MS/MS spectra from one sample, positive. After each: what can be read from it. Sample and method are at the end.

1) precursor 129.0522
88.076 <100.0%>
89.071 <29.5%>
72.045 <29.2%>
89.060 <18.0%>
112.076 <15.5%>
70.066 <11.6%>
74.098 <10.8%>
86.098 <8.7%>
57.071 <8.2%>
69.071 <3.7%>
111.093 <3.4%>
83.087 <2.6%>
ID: Small ions: 89.060 C4H9O2+, 72.045 C3H6NO+, 57.071 C4H9+. Commonly read as 89.060 (polyethylene glycol unit), though other structures fit. RT = 10.9 min

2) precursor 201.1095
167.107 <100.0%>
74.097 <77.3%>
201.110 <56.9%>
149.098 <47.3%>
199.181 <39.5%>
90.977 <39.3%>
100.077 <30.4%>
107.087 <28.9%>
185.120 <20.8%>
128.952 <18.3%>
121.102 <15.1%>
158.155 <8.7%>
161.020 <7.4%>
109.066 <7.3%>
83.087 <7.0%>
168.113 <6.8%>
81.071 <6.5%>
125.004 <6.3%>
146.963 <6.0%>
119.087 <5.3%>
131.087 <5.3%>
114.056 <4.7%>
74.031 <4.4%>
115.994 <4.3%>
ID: Unassigned. RT = 11.0 min

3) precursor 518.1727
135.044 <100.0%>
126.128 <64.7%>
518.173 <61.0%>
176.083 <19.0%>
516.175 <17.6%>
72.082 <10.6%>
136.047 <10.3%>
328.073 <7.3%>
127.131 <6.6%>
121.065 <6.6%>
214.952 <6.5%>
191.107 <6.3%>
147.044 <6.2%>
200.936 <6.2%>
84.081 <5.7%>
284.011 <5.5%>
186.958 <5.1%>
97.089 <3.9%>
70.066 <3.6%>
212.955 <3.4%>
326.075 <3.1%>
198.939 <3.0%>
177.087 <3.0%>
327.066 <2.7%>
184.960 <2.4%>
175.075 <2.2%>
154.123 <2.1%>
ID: Small ions: 126.128 C8H16N+, 84.081 C5H10N+, 72.082 C4H10N+. RT = 11.3 min

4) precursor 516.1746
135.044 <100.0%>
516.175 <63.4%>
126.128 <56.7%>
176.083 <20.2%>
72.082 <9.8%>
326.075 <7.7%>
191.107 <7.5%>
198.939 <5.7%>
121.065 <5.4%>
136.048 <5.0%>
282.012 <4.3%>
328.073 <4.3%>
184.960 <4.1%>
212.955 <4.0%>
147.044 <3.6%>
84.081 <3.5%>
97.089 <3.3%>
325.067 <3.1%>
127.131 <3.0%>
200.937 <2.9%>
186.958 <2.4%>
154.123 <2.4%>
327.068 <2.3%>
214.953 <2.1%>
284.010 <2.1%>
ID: Small ions: 126.128 C8H16N+, 72.082 C4H10N+. RT = 11.3 min

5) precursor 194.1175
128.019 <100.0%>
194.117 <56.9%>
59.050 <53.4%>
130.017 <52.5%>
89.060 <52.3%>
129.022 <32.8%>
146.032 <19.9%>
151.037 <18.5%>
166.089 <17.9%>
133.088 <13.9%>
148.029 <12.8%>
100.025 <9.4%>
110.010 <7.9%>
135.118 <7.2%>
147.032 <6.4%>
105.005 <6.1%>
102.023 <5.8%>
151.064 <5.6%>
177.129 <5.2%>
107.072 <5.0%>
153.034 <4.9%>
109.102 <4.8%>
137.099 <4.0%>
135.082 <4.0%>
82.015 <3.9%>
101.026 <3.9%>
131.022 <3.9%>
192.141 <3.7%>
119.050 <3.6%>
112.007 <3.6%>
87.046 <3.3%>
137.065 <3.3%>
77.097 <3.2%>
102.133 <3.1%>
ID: Ion formula probably C11H16NO2+. Some main peaks are unassigned, so the spectrum may be mixed. RT = 11.3 min

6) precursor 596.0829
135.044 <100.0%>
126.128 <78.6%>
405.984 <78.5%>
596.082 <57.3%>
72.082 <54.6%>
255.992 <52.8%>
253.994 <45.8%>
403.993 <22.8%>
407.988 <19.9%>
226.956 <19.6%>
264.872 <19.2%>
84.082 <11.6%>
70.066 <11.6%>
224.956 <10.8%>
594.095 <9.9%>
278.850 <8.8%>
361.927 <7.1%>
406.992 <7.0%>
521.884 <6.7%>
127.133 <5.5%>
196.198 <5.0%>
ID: Small ions: 126.128 C8H16N+, 84.082 C5H10N+, 72.082 C4H10N+, 70.066 C4H8N+. RT = 11.4 min

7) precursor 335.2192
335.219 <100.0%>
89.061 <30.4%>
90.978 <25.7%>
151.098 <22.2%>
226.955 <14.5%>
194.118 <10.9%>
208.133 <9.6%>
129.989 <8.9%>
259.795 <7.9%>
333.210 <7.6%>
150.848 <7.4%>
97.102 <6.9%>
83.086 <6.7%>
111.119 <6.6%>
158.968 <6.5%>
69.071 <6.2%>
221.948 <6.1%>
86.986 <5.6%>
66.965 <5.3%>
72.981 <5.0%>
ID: Small ions: 111.119 C8H15+, 97.102 C7H13+, 89.061 C4H9O2+, 83.086 C6H11+, 69.071 C5H9+. Commonly read as 89.061 (polyethylene glycol unit), though other structures fit. RT = 11.4 min

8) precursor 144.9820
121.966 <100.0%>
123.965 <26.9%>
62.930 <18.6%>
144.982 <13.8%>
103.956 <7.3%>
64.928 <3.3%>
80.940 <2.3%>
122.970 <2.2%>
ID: Likely inorganic or metal-containing ion. (p = 0.80). RT = 11.6 min

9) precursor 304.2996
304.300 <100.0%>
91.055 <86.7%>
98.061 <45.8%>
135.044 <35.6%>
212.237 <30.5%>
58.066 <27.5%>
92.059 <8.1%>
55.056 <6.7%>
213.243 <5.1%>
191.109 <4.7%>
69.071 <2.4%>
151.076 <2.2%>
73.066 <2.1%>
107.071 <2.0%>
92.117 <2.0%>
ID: Small ions: 91.055 C7H7+, 58.066 C3H8N+, 55.056 C4H7+. Commonly read as 91.055 (benzyl or tropylium), though other structures fit. RT = 11.6 min

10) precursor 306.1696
98.062 <100.0%> "C5H8NO+"
135.044 <75.3%> "C8H7O2+ loss of C9H17NO2"
91.055 <26.4%> "C7H7+"
92.117 <20.5%>
304.306 <17.5%>
55.056 <17.2%> "C4H7+"
136.049 <11.5%>
212.239 <9.4%>
98.985 <6.4%>
73.066 <5.9%> "C4H9O+"
58.066 <5.8%> "C3H8N+"
89.061 <5.6%>
107.072 <5.4%> "C4H11O3+ loss of C13H13NO"
121.066 <4.9%> "C8H9O+ loss of C9H15NO3"
69.071 <4.9%> "C5H9+"
129.989 <4.2%>
113.920 <4.0%>
83.087 <3.8%>
62.983 <3.6%>
191.109 <3.5%>
105.134 <3.1%>
67.055 <2.6%>
ID: Ion formula probably C17H24NO4+. (p = 0.62). RT = 11.6 min

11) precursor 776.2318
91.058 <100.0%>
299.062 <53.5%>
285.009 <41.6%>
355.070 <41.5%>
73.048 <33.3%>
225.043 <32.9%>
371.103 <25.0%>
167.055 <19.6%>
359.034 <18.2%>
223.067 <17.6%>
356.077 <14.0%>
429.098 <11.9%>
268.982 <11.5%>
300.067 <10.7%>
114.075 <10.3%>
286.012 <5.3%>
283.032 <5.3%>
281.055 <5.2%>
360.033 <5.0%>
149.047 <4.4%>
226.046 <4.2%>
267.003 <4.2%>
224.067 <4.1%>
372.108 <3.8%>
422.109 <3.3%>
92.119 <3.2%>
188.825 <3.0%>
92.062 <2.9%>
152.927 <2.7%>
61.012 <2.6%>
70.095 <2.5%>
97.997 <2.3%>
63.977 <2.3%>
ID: Likely siloxane background ion. (p = 0.95). RT = 11.7 min

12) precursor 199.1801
74.097 <100.0%> "C4H12N+ loss of C7H11NO"
90.977 <87.0%>
199.181 <52.2%> "C11H23N2O+ precursor"
100.076 <26.8%> "C5H10NO+ loss of C6H13N"
158.156 <12.4%>
69.071 <5.5%> "C5H9+ loss of C6H14N2O"
83.087 <5.4%> "C6H11+ loss of C5H12N2O"
163.113 <3.8%>
145.102 <2.9%>
75.101 <2.9%>
72.046 <2.7%>
108.884 <2.7%>
82.074 <2.4%>
54.992 <2.2%>
55.055 <2.1%>
ID: Ion formula probably C11H23N2O+. (p = 0.61). RT = 11.7 min.
Chance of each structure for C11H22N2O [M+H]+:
49% 3-cyclohexyl-1,1-diethylurea, CCN(CC)C(=O)NC1CCCCC1
51% none of these

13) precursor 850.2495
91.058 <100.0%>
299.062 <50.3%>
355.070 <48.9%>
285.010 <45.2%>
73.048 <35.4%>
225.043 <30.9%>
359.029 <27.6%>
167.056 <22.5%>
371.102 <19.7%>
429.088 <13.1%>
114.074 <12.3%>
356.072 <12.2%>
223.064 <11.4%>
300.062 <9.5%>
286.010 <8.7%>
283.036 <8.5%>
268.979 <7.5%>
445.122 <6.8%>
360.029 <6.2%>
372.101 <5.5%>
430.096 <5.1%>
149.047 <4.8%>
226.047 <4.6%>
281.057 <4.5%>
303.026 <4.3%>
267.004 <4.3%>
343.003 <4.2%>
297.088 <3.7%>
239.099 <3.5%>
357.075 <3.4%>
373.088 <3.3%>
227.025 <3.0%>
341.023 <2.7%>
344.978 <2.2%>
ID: Likely siloxane background ion. (p = 0.95). RT = 11.8 min

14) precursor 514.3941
89.060 <100.0%> "C4H9O2+"
371.228 <53.5%> "C16H35O9+ loss of C9H21N"
133.086 <49.6%> "C6H13O3+"
177.115 <18.1%> "C8H17O4+"
283.179 <12.2%> "C12H27O7+"
92.115 <7.7%>
372.239 <6.0%>
106.952 <5.4%>
87.045 <4.1%> "C4H7O2+"
301.095 <3.5%>
151.837 <3.4%>
384.722 <3.3%>
97.983 <2.9%>
112.955 <2.8%>
ID: [M+NH4]+ of C25H52O9; best candidate, uncertain: CCCCCCCCCOCCOCCOCCOCCOCCOCCOCCOCCO. A better scan would help confirm this. (p = 0.58). RT = 11.8 min.
Chance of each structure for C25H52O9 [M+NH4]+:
58% CCCCCCCCCOCCOCCOCCOCCOCCOCCOCCOCCO
42% none of these

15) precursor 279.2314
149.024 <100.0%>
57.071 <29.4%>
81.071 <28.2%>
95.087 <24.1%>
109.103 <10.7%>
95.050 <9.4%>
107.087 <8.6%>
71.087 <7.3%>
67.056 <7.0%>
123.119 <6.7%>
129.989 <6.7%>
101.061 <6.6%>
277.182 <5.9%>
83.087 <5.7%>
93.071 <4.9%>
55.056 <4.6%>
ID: Composition C18H31O2+; not identified further. Some main peaks are unassigned, so the spectrum may be mixed. RT = 11.8 min

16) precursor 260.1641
260.165 <100.0%> "C16H22NO2+ precursor"
121.065 <38.9%> "C8H9O+ loss of C8H13NO"
191.107 <38.3%> "C12H15O2+ loss of C4H7N"
135.044 <29.0%> "C8H7O2+ loss of C8H15N"
126.128 <27.1%> "C8H16N+ loss of C8H6O2"
124.112 <20.3%> "C8H14N+ loss of C8H8O2"
163.114 <6.6%>
82.946 <6.0%>
167.075 <3.1%>
229.149 <2.9%>
232.172 <2.7%> "C15H22NO+ loss of CO"
70.066 <2.5%> "C4H8N+ loss of C12H14O2"
230.154 <2.0%> "C15H20NO+ loss of CH2O"
161.098 <1.6%> "C11H13O+ loss of C5H9NO"
91.864 <1.5%>
92.115 <1.5%>
135.083 <1.5%>
90.978 <1.4%>
112.082 <1.3%>
88.048 <1.3%>
ID: Ion formula probably C16H22NO2+. (p = 0.73). RT = 11.8 min

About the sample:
Species named by the depositors: Law enforcement seizures, Powder
Material: seized new psychoactive substance powder dissolved in methanol
Extract: methanol
Title: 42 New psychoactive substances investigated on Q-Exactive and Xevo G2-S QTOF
